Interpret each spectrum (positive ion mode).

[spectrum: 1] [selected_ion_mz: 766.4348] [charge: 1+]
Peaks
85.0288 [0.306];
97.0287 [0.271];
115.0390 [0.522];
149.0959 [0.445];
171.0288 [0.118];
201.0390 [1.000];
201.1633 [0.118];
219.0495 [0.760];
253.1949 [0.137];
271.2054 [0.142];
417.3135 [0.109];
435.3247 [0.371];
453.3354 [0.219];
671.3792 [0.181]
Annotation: Ion C40H64NO13+, likely [M+NH4]+ of C40H60O13; structure open. This scan alone may not settle the call. Confidence 0.71. RT = 430 s.
Fragment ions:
85.0288 C4H5O2+
97.0287 C5H5O2+
115.0390 C5H7O3+
149.0959 C10H13O+
171.0288 C7H7O5+
201.0390 C8H9O6+
201.1633 C15H21+
219.0495 C8H11O7+
253.1949 C19H25+
271.2054 C19H27O+
417.3135 C30H41O+
435.3247 C30H43O2+
453.3354 C30H45O3+
671.3792 C38H55O10+ (loss of C2H9NO3)

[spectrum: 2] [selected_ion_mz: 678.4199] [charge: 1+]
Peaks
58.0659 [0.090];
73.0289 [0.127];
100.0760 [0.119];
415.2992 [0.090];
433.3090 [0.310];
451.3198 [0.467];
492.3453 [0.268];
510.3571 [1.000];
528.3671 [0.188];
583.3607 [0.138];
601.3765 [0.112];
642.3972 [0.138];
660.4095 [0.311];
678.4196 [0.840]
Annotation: Tentative composition C37H60NO10+. Confidence 0.84. RT = 441 s.
Fragment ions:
58.0659 C3H8N+
73.0289 C3H5O2+
100.0760 C5H10NO+
451.3198 C30H43O3+
492.3453 C29H48O6+•
510.3571 C32H48NO4+ (loss of C5H12O6)
528.3671 C32H50NO5+ (loss of C5H10O5)
583.3607 C35H51O7+ (loss of C2H9NO3)
601.3765 C35H53O8+ (loss of C2H7NO2)
660.4095 C37H58NO9+ (loss of H2O)
678.4196 precursor

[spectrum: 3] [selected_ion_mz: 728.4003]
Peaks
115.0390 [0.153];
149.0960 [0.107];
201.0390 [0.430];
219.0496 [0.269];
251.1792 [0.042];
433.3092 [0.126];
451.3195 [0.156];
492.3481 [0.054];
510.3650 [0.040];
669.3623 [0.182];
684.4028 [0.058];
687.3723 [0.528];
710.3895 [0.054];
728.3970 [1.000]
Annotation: Tentative composition C40H58NO11+. This ion alone may not settle the call. Confidence 0.75. RT = 436 s.
Fragment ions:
115.0390 C5H7O3+
149.0960 C10H13O+
201.0390 C8H9O6+
219.0496 C8H11O7+
251.1792 C19H23+
433.3092 C30H41O2+
451.3195 C30H43O3+
492.3481 C32H46NO3+
669.3623 C38H53O10+ (loss of C2H5NO)
687.3723 C38H55O11+ (loss of C2H3N)
710.3895 C40H56NO10+ (loss of H2O)
728.3970 precursor

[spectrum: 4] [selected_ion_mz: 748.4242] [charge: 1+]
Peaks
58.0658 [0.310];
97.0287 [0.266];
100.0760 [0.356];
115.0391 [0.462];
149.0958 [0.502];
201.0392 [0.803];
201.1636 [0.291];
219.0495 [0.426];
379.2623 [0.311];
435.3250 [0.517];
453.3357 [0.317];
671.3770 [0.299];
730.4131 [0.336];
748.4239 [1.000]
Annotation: Mass differences fit H2O to 730.4131. Small ions: 115.0391 C5H7O3+, 100.0760 C5H10NO+, 97.0287 C5H5O2+, 58.0658 C3H8N+. Tentative formulas, best first: C33H67NO15P+ (score 0.45, explains 100%); C40H62NO12+ (score 0.28, explains 97%); C38H63NNaO12+ (score 0.14, explains 100%). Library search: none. RT = 432 s

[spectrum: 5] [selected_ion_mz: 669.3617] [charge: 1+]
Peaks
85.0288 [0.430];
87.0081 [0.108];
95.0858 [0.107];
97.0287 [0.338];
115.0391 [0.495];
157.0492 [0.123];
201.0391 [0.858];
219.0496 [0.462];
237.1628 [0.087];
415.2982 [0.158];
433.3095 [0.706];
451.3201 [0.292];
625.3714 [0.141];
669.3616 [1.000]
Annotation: Tentative composition C38H53O10+. This ion alone may not settle the call. Confidence 0.66. RT = 421 s.
Fragment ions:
85.0288 C4H5O2+
87.0081 C3H3O3+
95.0858 C7H11+
97.0287 C5H5O2+
115.0391 C5H7O3+
157.0492 C7H9O4+
201.0391 C8H9O6+
219.0496 C8H11O7+
237.1628 C18H21+
415.2982 C30H39O+
433.3095 C30H41O2+
451.3201 C30H43O3+
625.3714 C37H53O8+ (loss of CO2)
669.3616 precursor

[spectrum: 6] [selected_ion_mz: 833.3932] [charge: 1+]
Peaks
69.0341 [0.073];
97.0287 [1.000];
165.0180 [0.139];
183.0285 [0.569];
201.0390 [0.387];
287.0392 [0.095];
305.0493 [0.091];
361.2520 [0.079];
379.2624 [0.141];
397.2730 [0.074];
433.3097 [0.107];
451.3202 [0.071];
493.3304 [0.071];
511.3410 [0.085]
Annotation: Ion C43H61O16+, likely [M+H]+ of C43H60O16; structure open. Confidence 0.84. RT = 446 s.
Fragment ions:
69.0341 C4H5O+
97.0287 C5H5O2+
165.0180 C8H5O4+
183.0285 C8H7O5+
201.0390 C8H9O6+
287.0392 C11H11O9+
305.0493 C11H13O10+
361.2520 C26H33O+
379.2624 C26H35O2+
397.2730 C26H37O3+
433.3097 C30H41O2+
451.3202 C30H43O3+
493.3304 C32H45O4+
511.3410 C32H47O5+

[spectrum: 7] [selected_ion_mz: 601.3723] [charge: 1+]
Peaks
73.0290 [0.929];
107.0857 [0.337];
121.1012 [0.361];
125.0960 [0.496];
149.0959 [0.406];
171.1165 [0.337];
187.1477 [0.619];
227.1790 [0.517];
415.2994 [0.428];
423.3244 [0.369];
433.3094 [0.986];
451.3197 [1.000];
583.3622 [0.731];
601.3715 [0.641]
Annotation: Ion C35H53O8+, likely [M+H]+ of C35H52O8; structure open. Confidence 0.84. RT = 441 s.
Fragment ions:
73.0290 C3H5O2+
107.0857 C8H11+
125.0960 C8H13O+
149.0959 C10H13O+
171.1165 C13H15+
187.1477 C14H19+
227.1790 C17H23+
423.3244 C29H43O2+ (loss of C6H10O6)
433.3094 C30H41O2+ (loss of C5H12O6)
451.3197 C30H43O3+ (loss of C5H10O5)
583.3622 C35H51O7+ (loss of H2O)
601.3715 precursor

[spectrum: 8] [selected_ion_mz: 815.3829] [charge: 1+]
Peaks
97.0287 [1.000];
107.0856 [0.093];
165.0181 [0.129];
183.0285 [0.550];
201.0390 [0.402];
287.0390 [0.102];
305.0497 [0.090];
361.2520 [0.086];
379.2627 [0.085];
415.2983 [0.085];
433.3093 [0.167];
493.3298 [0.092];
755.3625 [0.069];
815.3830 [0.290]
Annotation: Tentative composition C41H60NaO15+. This ion alone may not settle the call. Confidence 0.87. RT = 445 s.
Fragment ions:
97.0287 C5H5O2+
107.0856 C8H11+
165.0181 C8H5O4+
183.0285 C8H7O5+
201.0390 C8H9O6+
755.3625 C39H56NaO13+ (loss of C2H4O2)
815.3830 precursor

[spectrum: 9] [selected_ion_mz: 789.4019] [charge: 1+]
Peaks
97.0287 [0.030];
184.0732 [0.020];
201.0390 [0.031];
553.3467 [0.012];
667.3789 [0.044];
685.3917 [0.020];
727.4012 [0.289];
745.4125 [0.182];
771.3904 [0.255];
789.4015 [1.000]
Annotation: Tentative composition C40H62NaO14+. Confidence 0.77. RT = 442 s.
Fragment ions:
97.0287 C5H5O2+
201.0390 C8H9O6+
667.3789 C37H56NaO9+ (loss of C3H6O5)
727.4012 C39H60NaO11+ (loss of CH2O3)
745.4125 C39H62NaO12+ (loss of CO2)
771.3904 C40H60NaO13+ (loss of H2O)
789.4015 precursor

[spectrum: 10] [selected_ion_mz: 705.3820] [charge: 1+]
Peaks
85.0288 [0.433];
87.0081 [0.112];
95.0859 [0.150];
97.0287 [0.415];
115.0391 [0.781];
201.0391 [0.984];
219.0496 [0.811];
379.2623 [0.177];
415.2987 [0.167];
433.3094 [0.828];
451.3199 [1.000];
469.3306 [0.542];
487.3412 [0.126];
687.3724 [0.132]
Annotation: Ion C38H57O12+, likely [M+H]+ of C38H56O12; structure open. Confidence 0.72. RT = 420 s.
Fragment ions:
85.0288 C4H5O2+
87.0081 C3H3O3+
95.0859 C7H11+
97.0287 C5H5O2+
115.0391 C5H7O3+
201.0391 C8H9O6+
219.0496 C8H11O7+
379.2623 C26H35O2+
415.2987 C30H39O+
433.3094 C30H41O2+
451.3199 C30H43O3+
469.3306 C30H45O4+
487.3412 C30H47O5+
687.3724 C38H55O11+ (loss of H2O)

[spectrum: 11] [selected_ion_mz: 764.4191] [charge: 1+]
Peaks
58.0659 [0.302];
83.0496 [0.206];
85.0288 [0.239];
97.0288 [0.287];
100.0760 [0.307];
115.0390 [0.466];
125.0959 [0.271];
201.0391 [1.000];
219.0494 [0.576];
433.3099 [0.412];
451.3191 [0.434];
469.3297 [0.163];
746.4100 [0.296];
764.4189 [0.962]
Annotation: Mass differences fit H2O to 746.4100. Small ions: 115.0390 C5H7O3+, 100.0760 C5H10NO+, 97.0288 C5H5O2+, 85.0288 C4H5O2+, 83.0496 C5H7O+, 58.0659 C3H8N+. No confident formula. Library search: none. RT = 422 s

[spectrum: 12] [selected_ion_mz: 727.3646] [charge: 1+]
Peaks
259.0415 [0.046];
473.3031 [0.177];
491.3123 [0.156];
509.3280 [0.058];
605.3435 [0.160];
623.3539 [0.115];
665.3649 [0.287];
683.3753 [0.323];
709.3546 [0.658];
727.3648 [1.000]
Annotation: Tentative composition C38H56NaO12+. This ion alone may not settle the call. Confidence 0.74. RT = 414 s.
Fragment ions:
259.0415 C8H12NaO8+
491.3123 C30H44NaO4+
509.3280 C32H45O5+
605.3435 C35H50NaO7+ (loss of C3H6O5)
623.3539 C35H52NaO8+ (loss of C3H4O4)
665.3649 C37H54NaO9+ (loss of CH2O3)
683.3753 C37H56NaO10+ (loss of CO2)
709.3546 C38H54NaO11+ (loss of H2O)
727.3648 precursor

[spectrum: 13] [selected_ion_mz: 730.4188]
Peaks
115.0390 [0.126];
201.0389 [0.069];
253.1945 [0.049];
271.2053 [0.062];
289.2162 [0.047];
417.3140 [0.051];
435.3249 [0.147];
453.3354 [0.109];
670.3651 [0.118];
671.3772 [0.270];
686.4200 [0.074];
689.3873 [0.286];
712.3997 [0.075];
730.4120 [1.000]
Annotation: Small ions: 115.0390 C5H7O3+. No confident formula. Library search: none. RT = 444 s

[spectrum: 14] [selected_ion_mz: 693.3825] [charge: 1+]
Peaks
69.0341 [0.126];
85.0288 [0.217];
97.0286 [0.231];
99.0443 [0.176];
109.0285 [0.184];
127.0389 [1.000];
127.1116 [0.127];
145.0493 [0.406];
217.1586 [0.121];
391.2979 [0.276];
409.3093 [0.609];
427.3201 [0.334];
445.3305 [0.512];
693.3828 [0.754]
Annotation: Ion C37H57O12+, likely [M+H]+ of C37H56O12; structure open. Confidence 0.83. RT = 420 s.
Fragment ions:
69.0341 C4H5O+
85.0288 C4H5O2+
97.0286 C5H5O2+
99.0443 C5H7O2+
109.0285 C6H5O2+
127.0389 C6H7O3+
127.1116 C8H15O+
145.0493 C6H9O4+
217.1586 C15H21O+
391.2979 C28H39O+
409.3093 C28H41O2+
427.3201 C28H43O3+
445.3305 C28H45O4+
693.3828 precursor

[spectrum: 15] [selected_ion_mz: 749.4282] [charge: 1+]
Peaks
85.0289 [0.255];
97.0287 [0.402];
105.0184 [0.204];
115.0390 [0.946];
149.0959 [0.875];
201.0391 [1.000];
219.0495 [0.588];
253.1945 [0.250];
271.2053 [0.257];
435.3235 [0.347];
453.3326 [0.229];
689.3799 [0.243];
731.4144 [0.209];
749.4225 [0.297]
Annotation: Small ions: 115.0390 C5H7O3+, 105.0184 C3H5O4+, 97.0287 C5H5O2+, 85.0289 C4H5O2+. Tentative formulas, best first: C45H57N4O6+ (score 0.09, explains 100%). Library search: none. RT = 439 s

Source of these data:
Source: Actaea racemosa
Acquired on: Orbitrap Fusion
Run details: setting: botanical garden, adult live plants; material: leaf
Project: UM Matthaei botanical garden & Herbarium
Keywords: Plant peptides
